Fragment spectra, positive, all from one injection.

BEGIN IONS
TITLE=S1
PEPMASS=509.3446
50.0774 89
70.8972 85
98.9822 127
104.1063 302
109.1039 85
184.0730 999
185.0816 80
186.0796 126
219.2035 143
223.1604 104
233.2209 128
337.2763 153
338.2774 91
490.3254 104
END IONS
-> Fragments with one fitting formula: 104.1063 C5H14NO+. Often a marker: 104.1063 (choline); isomers are possible. RT = 402 s

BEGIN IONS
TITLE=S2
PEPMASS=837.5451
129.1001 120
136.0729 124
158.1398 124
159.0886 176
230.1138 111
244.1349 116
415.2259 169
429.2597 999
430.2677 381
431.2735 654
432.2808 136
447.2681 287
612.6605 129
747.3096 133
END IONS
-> Fragments with one fitting formula: 158.1398 C6H16N5+. RT = 314 s

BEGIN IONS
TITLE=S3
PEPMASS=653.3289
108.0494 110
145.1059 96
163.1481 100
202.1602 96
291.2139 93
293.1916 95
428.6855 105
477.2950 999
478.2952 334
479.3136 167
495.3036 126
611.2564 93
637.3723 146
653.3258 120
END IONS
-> Ion formula probably C35H50NaO10+. RT = 359 s

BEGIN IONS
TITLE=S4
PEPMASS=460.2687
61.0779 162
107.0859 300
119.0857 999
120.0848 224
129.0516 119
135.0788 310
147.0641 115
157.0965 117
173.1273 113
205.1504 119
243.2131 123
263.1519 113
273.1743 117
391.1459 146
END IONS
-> Ion formula probably C26H38NO6+. RT = 370 s

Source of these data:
Sample origin: Mus musculus
Instrument: maXis
Preparation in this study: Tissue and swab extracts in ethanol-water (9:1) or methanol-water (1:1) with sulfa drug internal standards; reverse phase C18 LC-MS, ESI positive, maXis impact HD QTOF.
Sample metadata: extract: ethanol-water (9:1); sex: female; genotype: specific pathogen free; health: healthy; method: extraction ethanol-water (9:1); C18 positive ESI
Title: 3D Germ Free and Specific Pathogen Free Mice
Keywords: mouse
Accession: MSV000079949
